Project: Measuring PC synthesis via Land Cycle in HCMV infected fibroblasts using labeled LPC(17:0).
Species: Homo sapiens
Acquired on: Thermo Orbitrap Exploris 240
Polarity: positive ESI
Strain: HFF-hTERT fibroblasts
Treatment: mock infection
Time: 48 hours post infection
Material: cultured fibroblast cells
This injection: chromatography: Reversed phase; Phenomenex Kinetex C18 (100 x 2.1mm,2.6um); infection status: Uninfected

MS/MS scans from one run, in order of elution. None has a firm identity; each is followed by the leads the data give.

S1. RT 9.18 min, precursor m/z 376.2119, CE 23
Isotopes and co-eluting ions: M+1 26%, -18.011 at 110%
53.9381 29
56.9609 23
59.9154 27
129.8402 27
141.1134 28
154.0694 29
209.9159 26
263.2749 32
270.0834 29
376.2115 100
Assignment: Tentative composition C21H30NO5+. This scan alone may not settle the call. Some main peaks are unassigned, so the spectrum may be mixed.

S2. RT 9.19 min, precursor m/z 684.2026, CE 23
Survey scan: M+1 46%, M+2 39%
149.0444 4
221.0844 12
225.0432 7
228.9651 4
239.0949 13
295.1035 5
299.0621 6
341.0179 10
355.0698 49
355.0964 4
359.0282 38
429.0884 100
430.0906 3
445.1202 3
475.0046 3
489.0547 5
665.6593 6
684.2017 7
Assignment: Likely siloxane background ion. Confidence 0.95.

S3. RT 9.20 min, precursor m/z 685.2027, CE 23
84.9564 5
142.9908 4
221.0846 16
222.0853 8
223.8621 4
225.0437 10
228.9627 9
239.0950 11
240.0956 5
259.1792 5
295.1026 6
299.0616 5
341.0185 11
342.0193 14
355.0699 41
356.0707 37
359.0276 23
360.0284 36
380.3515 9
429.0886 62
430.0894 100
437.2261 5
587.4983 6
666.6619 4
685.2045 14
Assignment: Likely siloxane background ion. Confidence 0.95. The spectrum may be mixed.

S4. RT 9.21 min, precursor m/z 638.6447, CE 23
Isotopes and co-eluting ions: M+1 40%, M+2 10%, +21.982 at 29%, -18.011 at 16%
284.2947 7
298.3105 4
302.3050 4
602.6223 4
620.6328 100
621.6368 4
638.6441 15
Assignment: Fragments: 620.6328 C41H82NO2+, 602.6223 C41H80NO+, 302.3050 C18H40NO2+, 284.2947 C18H38NO+. Probably Cer 41:0;O2, C41H83NO3, as [M+H]+. Confidence 0.81.

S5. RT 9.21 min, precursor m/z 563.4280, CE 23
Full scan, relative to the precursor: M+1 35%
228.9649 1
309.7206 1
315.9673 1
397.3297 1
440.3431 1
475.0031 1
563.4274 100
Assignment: Tentative composition C32H60NaO6+.

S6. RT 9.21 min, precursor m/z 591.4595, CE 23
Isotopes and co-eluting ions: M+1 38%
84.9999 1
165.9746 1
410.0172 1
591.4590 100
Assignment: The ion is C34H64NaO6+. This ion alone may not settle the call.

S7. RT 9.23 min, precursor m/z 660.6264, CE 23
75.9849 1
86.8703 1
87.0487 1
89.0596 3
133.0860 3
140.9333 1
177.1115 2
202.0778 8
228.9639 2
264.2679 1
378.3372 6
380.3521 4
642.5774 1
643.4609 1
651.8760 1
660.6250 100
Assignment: The ion is C41H83NNaO3+. This ion alone may not settle the call. The spectrum may be mixed.

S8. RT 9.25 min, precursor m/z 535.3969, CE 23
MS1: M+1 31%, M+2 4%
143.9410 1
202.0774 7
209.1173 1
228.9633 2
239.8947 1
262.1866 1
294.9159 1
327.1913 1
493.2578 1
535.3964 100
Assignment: Tentative composition C30H56NaO6+. This ion alone may not settle the call.

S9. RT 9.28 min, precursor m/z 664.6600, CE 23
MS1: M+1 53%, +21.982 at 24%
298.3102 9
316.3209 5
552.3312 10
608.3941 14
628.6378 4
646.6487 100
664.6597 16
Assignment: Losses from the precursor: H2O to 646.6487. A weak lead: Cer 43:1;O2, C43H85NO3, [M+H]+. Confidence 0.59.

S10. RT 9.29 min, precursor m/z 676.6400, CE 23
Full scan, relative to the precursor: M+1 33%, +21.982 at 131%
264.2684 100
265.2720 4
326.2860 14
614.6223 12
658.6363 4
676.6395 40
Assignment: Formula candidates: C47H82NO+ (score 0.19, explains 55%). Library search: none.

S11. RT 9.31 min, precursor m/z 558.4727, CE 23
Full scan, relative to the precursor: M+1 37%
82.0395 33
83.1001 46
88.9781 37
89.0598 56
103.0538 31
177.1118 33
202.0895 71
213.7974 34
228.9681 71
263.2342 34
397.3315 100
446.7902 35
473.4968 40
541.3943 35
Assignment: Tentative composition C32H64NO6+.

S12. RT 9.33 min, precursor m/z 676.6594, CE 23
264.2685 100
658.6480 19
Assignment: Tentative composition C44H86NO3+. Confidence 0.82. The spectrum may be mixed.

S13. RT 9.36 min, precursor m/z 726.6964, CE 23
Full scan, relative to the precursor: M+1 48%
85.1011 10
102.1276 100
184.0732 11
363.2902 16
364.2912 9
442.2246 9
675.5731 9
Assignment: Tentative composition C45H92NO5+. Class: Glycerolipids. Confidence 0.77.

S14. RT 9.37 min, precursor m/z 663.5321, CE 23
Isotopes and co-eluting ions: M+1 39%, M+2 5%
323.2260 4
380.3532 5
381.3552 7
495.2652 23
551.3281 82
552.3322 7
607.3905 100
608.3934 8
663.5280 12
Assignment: Tentative composition C39H76KO5+. This ion alone may not settle the call. Some main peaks are unassigned, so the spectrum may be mixed.

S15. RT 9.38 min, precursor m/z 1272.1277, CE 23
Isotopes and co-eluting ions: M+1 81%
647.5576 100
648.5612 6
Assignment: Tentative composition C78H152NaO10+. Some main peaks are unassigned, so the spectrum may be mixed.

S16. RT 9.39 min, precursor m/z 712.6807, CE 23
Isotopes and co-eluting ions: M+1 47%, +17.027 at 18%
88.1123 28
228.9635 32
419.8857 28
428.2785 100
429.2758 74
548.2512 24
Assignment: Tentative composition C44H90NO5+. This scan alone may not settle the call.
